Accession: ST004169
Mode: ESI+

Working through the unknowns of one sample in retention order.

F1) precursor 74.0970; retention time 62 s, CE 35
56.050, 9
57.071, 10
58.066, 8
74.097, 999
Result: The ion is C4H12N+. Likely class: Organonitrogen compounds.
Fragment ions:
  74.097 = C4H12N+ (precursor)
  58.066 = C3H8N+ (loss of CH4)
  57.071 = C4H9+ (loss of NH3)
Chance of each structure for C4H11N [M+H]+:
  N-Butylamine, CCCCN 16%
  Isobutylamine, CC(C)CN 16%
  Sec-Butylamine, CCC(C)N 10%
  Diethylamine, CCNCC 7%
  Tert-Butylamine, CC(C)(C)N 5%
  none of these 46%

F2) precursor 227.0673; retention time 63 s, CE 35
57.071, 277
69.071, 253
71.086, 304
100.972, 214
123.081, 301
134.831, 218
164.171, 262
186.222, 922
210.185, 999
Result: Low-mass fragments fit 71.086 C5H11+, 69.071 C5H9+, 57.071 C4H9+.

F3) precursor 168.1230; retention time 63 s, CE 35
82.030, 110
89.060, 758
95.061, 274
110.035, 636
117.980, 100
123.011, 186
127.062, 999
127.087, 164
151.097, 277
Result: The ion is C6H18NO4+. The spectrum may be mixed.

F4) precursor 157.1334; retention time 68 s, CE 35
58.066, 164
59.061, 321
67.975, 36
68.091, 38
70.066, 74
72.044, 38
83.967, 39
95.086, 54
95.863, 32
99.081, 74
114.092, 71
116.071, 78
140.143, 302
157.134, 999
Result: Tentative composition C8H17N2O+. The spectrum may be mixed.
Fragment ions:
  157.134 = C8H17N2O+ (precursor)
  114.092 = C6H12NO+ (loss of C2H5N)
  99.081 = C6H11O+ (loss of C2H6N2)
  95.086 = C7H11+ (loss of CH6N2O)
  72.044 = C3H6NO+ (loss of C5H11N)
  70.066 = C4H8N+ (loss of C4H9NO)
  59.061 = C2H7N2+ (loss of C6H10O)
  58.066 = C3H8N+ (loss of C5H9NO)

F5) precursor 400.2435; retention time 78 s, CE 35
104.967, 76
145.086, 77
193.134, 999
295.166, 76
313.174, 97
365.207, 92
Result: Tentative formulas, best first: C19H34N3O6+ (score 0.31, explains 89%).

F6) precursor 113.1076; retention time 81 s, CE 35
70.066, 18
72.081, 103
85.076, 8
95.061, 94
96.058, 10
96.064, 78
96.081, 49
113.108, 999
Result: The ion is C6H13N2+.

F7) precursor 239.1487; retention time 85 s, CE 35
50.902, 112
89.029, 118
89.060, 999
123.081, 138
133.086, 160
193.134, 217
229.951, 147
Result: Likely pentaethylene glycol, OCCOCCOCCOCCOCCO or a close isomer (C10H22O6, [M+H]+). Likely class: Organooxygen compounds.
Fragment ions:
  133.086 = C6H13O3+ (loss of C4H10O3)
  123.081 = C8H11O+ (loss of C2H12O5)
  89.060 = C4H9O2+ (loss of C6H14O4)
Chance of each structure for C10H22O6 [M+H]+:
  pentaethylene glycol, OCCOCCOCCOCCOCCO 27%
  none of these 73%

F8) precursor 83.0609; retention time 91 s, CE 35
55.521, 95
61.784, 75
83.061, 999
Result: The ion is C4H7N2+. Possibly formed in the source.

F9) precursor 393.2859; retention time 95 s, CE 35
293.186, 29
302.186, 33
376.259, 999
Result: [M+NH4]+ of C21H33N3O3; best candidate, uncertain: CC(C)(C)C(=O)Nc1cc(NC(=O)C(C)(C)C)cc(NC(=O)C(C)(C)C)c1. Likely class: Benzene and substituted derivatives.
Fragment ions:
  376.259 = C21H34N3O3+ (loss of NH3)
Chance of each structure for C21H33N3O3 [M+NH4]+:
  CC(C)(C)C(=O)Nc1cc(NC(=O)C(C)(C)C)cc(NC(=O)C(C)(C)C)c1 64%
  N-[3,5-bis(2-methylbutanoylamino)phenyl]-2-methylbutanamide, CCC(C)C(=O)Nc1cc(NC(=O)C(C)CC)cc(NC(=O)C(C)CC)c1 5%
  none of these 31%

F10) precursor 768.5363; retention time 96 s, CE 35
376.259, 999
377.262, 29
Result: Likely CC(C)(C)C(=O)Nc1cc(NC(=O)C(C)(C)C)cc(NC(=O)C(C)(C)C)c1 (C21H33N3O3, [2M+NH4]+). Another ion of the same compound would help confirm this.

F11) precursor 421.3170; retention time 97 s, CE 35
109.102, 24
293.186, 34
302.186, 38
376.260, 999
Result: Precursor loses C2H7N to 376.260. Tentative formulas, best first: C23H41N4O3+ (score 0.36, explains 90%).

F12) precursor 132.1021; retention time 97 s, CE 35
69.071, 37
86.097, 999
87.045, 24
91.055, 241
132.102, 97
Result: Ion C6H14NO2+, likely [M+H]+ of C6H13NO2; structure open. Likely class: Carboxylic acids and derivatives. This scan alone may not settle the call.
Fragment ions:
  132.102 = C6H14NO2+ (precursor)
  86.097 = C5H12N+ (loss of CH2O2)
Chance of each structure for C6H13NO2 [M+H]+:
  Isoleucine, CCC(C)C(N)C(=O)O 48%
  Leucine, CC(C)CC(N)C(=O)O 8%
  Norleucine, CCCCC(N)C(=O)O 3%
  none of these 41%

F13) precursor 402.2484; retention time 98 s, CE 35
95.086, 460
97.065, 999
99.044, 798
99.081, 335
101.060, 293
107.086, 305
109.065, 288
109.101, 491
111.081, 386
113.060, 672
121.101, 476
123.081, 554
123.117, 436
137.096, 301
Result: Tentative composition C20H36NO7+.
Fragment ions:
  137.096 = C9H13O+
  123.117 = C9H15+
  123.081 = C8H11O+
  121.101 = C9H13+
  113.060 = C6H9O2+
  111.081 = C7H11O+
  109.101 = C8H13+
  109.065 = C7H9O+
  107.086 = C8H11+
  101.060 = C5H9O2+
  99.081 = C6H11O+
  99.044 = C5H7O2+
  97.065 = C6H9O+
  95.086 = C7H11+

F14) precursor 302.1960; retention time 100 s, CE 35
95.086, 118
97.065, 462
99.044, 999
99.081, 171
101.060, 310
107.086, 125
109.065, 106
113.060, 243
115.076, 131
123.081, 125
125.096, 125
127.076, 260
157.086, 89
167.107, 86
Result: Ion C15H28NO5+, likely [M+NH4]+ of C15H24O5; structure open.
Fragment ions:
  167.107 = C10H15O2+ (loss of C5H13NO3)
  157.086 = C8H13O3+ (loss of C7H15NO2)
  127.076 = C7H11O2+ (loss of C8H17NO3)
  125.096 = C8H13O+ (loss of C7H15NO4)
  123.081 = C8H11O+ (loss of C7H17NO4)
  115.076 = C6H11O2+ (loss of C9H17NO3)
  113.060 = C6H9O2+ (loss of C9H19NO3)
  109.065 = C7H9O+ (loss of C8H19NO4)
  107.086 = C8H11+ (loss of C7H17NO5)
  101.060 = C5H9O2+
  99.081 = C6H11O+
  99.044 = C5H7O2+
  97.065 = C6H9O+
  95.086 = C7H11+

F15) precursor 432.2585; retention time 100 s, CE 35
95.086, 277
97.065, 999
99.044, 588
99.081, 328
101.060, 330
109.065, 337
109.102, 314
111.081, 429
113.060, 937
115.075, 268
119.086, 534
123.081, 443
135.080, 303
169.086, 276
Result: Ion C21H38NO8+, likely [M+NH4]+ of C21H34O8; structure open.
Fragment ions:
  169.086 = C9H13O3+
  135.080 = C9H11O+
  123.081 = C8H11O+
  119.086 = C9H11+
  115.075 = C6H11O2+
  113.060 = C6H9O2+
  111.081 = C7H11O+
  109.102 = C8H13+
  109.065 = C7H9O+
  101.060 = C5H9O2+
  99.081 = C6H11O+
  99.044 = C5H7O2+
  97.065 = C6H9O+
  95.086 = C7H11+

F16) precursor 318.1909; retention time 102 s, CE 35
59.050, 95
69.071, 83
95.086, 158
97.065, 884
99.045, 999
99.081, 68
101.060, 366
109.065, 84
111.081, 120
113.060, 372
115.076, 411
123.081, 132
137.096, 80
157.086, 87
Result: Ion C15H28NO6+, likely [M+NH4]+ of C15H24O6; structure open.
Fragment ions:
  157.086 = C8H13O3+ (loss of C7H15NO3)
  137.096 = C9H13O+ (loss of C6H15NO5)
  123.081 = C8H11O+ (loss of C7H17NO5)
  115.076 = C6H11O2+
  113.060 = C6H9O2+
  111.081 = C7H11O+
  109.065 = C7H9O+
  101.060 = C5H9O2+
  99.081 = C6H11O+
  99.045 = C5H7O2+
  97.065 = C6H9O+
  95.086 = C7H11+
  69.071 = C5H9+
  59.050 = C3H7O+
Chance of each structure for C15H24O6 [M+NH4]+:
  CC=COC1C(C2COC(C)(C)O2)OC2OC(C)(C)OC21 11%
  none of these 89%

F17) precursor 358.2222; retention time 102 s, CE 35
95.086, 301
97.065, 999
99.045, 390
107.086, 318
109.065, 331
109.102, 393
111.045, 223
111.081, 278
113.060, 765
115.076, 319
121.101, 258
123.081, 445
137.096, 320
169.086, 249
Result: Ion C18H32NO6+, likely [M+NH4]+ of C18H28O6; structure open.
Fragment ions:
  169.086 = C9H13O3+ (loss of C9H19NO3)
  137.096 = C9H13O+
  123.081 = C8H11O+
  121.101 = C9H13+
  115.076 = C6H11O2+
  113.060 = C6H9O2+
  111.081 = C7H11O+
  111.045 = C6H7O2+
  109.102 = C8H13+
  109.065 = C7H9O+
  107.086 = C8H11+
  99.045 = C5H7O2+
  97.065 = C6H9O+
  95.086 = C7H11+

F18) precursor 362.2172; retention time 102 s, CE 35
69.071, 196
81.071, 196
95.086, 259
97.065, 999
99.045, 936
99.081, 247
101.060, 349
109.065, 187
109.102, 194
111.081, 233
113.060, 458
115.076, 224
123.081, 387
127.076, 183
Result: Ion C17H32NO7+, likely [M+NH4]+ of C17H28O7; structure open.
Fragment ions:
  127.076 = C7H11O2+
  123.081 = C8H11O+
  115.076 = C6H11O2+
  113.060 = C6H9O2+
  111.081 = C7H11O+
  109.102 = C8H13+
  109.065 = C7H9O+
  101.060 = C5H9O2+
  99.081 = C6H11O+
  99.045 = C5H7O2+
  97.065 = C6H9O+
  95.086 = C7H11+
  81.071 = C6H9+
  69.071 = C5H9+

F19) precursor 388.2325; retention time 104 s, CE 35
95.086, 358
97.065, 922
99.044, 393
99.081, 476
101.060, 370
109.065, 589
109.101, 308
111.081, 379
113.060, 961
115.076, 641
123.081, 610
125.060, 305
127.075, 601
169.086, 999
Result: Tentative composition C19H34NO7+.
Fragment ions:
  169.086 = C9H13O3+
  127.075 = C7H11O2+
  125.060 = C7H9O2+
  123.081 = C8H11O+
  115.076 = C6H11O2+
  113.060 = C6H9O2+
  111.081 = C7H11O+
  109.101 = C8H13+
  109.065 = C7H9O+
  101.060 = C5H9O2+
  99.081 = C6H11O+
  99.044 = C5H7O2+
  97.065 = C6H9O+
  95.086 = C7H11+

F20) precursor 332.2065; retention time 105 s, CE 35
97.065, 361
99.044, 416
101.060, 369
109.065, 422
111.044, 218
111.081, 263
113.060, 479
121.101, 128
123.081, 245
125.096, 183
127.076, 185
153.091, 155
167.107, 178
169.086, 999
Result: Ion C16H30NO6+, likely [M+NH4]+ of C16H26O6; structure open.
Fragment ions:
  169.086 = C9H13O3+ (loss of C7H17NO3)
  167.107 = C10H15O2+ (loss of C6H15NO4)
  153.091 = C9H13O2+ (loss of C7H17NO4)
  127.076 = C7H11O2+
  125.096 = C8H13O+
  123.081 = C8H11O+
  121.101 = C9H13+
  113.060 = C6H9O2+
  111.081 = C7H11O+
  111.044 = C6H7O2+
  109.065 = C7H9O+
  101.060 = C5H9O2+
  99.044 = C5H7O2+
  97.065 = C6H9O+

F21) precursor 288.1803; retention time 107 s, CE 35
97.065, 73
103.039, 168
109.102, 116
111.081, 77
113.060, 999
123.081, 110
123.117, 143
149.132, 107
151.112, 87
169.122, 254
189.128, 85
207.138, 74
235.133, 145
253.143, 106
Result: Ion C14H26NO5+, likely [M+NH4]+ of C14H22O5; structure open.
Fragment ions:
  253.143 = C14H21O4+ (loss of H2O + NH3)
  235.133 = C14H19O3+ (loss of 2 H2O + NH3)
  207.138 = C13H19O2+ (loss of CH7NO3)
  189.128 = C13H17O+ (loss of CH9NO4)
  169.122 = C10H17O2+ (loss of C4H9NO3)
  151.112 = C10H15O+ (loss of C4H11NO4)
  149.132 = C11H17+ (loss of C3H9NO5)
  123.117 = C9H15+ (loss of C5H11NO5)
  123.081 = C8H11O+ (loss of C6H15NO4)
  113.060 = C6H9O2+ (loss of C8H17NO3)
  111.081 = C7H11O+ (loss of C7H15NO4)
  109.102 = C8H13+ (loss of C6H13NO5)
  103.039 = C4H7O3+ (loss of C10H19NO2)
  97.065 = C6H9O+ (loss of C8H17NO4)

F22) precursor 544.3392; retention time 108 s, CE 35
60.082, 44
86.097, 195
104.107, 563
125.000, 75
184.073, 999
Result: Tentatively the lipid LPC 20:4 (C28H50NO7P, [M+H]+).
Fragment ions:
  184.073 = C5H15NO4P+
  125.000 = C2H6O4P+
  104.107 = C5H14NO+
  86.097 = C5H12N+
  60.082 = C3H10N+

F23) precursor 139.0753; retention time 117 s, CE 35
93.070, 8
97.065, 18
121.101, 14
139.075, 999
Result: Ion C8H11O2+, likely [M+H]+ of C8H10O2; structure open.
Fragment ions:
  139.075 = C8H11O2+ (precursor)
  97.065 = C6H9O+ (loss of C2H2O)
  93.070 = C7H9+ (loss of CH2O2)
Chance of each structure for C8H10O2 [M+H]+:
  3-Acetyl-2,5-dimethylfuran, CC(=O)c1cc(C)oc1C 14%
  2-Acetyl-3,5-dimethylfuran, CC(=O)c1oc(C)cc1C 6%
  none of these 80%

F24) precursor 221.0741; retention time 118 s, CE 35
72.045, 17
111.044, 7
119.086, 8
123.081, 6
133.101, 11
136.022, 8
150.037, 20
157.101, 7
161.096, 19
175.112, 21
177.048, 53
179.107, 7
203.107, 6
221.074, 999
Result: [M+H]+ of C11H12N2OS; best candidate, uncertain: 2-(4-Morpholinyl)benzothiazole, c1ccc2sc(N3CCOCC3)nc2c1.
Fragment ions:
  221.074 = C11H13N2OS+ (precursor)
  177.048 = C9H9N2S+ (loss of C2H4O)
  161.096 = C11H13O+ (loss of N2S)
  150.037 = C8H8NS+ (loss of C3H5NO)
  136.022 = C7H6NS+ (loss of C4H7NO)
  133.101 = C10H13+ (loss of CN2OS)
  123.081 = C8H11O+ (loss of C3H2N2S)
  119.086 = C9H11+ (loss of C2H2N2OS)
  72.045 = C3H6NO+ (loss of C8H7NS)
Chance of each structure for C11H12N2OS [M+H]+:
  2-(4-Morpholinyl)benzothiazole, c1ccc2sc(N3CCOCC3)nc2c1 60%
  1-(3-amino-4,6-dimethyl-2-thieno[2,3-b]pyridinyl)ethanone, CC(=O)c1sc2nc(C)cc(C)c2c1N 17%
  none of these 23%

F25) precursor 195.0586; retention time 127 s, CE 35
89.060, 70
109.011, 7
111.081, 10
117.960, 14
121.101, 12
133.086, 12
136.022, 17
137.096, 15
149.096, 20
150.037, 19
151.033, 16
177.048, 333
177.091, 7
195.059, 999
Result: Precursor loses H2O to 177.048. Tentative formulas, best first: C9H11N2OS+ (score 0.46, explains 52%).

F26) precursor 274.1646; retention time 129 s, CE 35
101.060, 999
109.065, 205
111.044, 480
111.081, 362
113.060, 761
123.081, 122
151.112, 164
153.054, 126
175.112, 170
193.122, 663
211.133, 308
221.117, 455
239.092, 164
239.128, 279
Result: Ion C13H24NO5+, likely [M+NH4]+ of C13H20O5; structure open.
Fragment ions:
  239.128 = C13H19O4+ (loss of H2O + NH3)
  221.117 = C13H17O3+ (loss of 2 H2O + NH3)
  211.133 = C12H19O3+ (loss of CH5NO2)
  193.122 = C12H17O2+ (loss of CH7NO3)
  175.112 = C12H15O+ (loss of CH9NO4)
  151.112 = C10H15O+ (loss of C3H9NO4)
  123.081 = C8H11O+ (loss of C5H13NO4)
  113.060 = C6H9O2+ (loss of C7H15NO3)
  111.081 = C7H11O+ (loss of C6H13NO4)
  111.044 = C6H7O2+ (loss of C7H17NO3)
  109.065 = C7H9O+ (loss of C6H15NO4)
  101.060 = C5H9O2+ (loss of C8H15NO3)

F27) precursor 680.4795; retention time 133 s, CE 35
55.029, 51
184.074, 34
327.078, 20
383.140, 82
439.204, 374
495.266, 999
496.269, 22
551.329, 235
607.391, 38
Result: [M+NH4]+ of C42H63O4P; a weak lead is Tris(2,4-di-tert-butylphenyl)phosphate, CC(C)(C)c1ccc(OP(=O)(Oc2ccc(C(C)(C)C)cc2C(C)(C)C)Oc2ccc(C(C)(C)C)cc2C(C)(C)C)c(C(C)(C)C)c1 or something close to it.
Fragment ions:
  551.329 = C34H48O4P+ (loss of C8H19N)
  495.266 = C30H40O4P+ (loss of C12H27N)
  439.204 = C26H32O4P+
  383.140 = C22H24O4P+
Chance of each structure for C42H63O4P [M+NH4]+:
  Tris(2,4-di-tert-butylphenyl)phosphate, CC(C)(C)c1ccc(OP(=O)(Oc2ccc(C(C)(C)C)cc2C(C)(C)C)Oc2ccc(C(C)(C)C)cc2C(C)(C)C)c(C(C)(C)C)c1 47%
  tris(3,5-ditert-butylphenyl) phosphate, CC(C)(C)c1cc(OP(=O)(Oc2cc(C(C)(C)C)cc(C(C)(C)C)c2)Oc2cc(C(C)(C)C)cc(C(C)(C)C)c2)cc(C(C)(C)C)c1 3%
  none of these 50%

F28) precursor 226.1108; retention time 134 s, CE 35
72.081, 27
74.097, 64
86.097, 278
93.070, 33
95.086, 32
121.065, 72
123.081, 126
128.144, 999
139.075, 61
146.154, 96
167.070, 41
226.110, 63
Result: Ion C8H20NO4S+, likely [M+H]+ of C8H19NO4S; structure open. Likely class: Organic sulfuric acids and derivatives.
Fragment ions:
  226.110 = C8H20NO4S+ (precursor)
  146.154 = C8H20NO+ (loss of SO3)
  139.075 = C8H11O2+ (loss of H9NO2S)
  128.144 = C8H18N+ (loss of H2O4S)
  123.081 = C8H11O+ (loss of H9NO3S)
  121.065 = C8H9O+ (loss of H11NO3S)
  86.097 = C5H12N+ (loss of C3H8O4S)
  74.097 = C4H12N+ (loss of C4H8O4S)

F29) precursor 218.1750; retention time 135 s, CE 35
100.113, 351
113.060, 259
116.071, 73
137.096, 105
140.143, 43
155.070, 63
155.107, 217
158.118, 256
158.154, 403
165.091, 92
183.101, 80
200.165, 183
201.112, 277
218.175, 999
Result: Ion C11H24NO3+, likely [M+H]+ of C11H23NO3; structure open.
Fragment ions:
  218.175 = C11H24NO3+ (precursor)
  200.165 = C11H22NO2+ (loss of H2O)
  158.154 = C9H20NO+ (loss of C2H4O2)
  158.118 = C8H16NO2+ (loss of C3H8O)
  155.107 = C9H15O2+ (loss of C2H9NO)
  140.143 = C9H18N+ (loss of C2H6O3)
  137.096 = C9H13O+ (loss of C2H11NO2)
  116.071 = C5H10NO2+ (loss of C6H14O)
  113.060 = C6H9O2+ (loss of C5H15NO)
  100.113 = C6H14N+ (loss of C5H10O3)
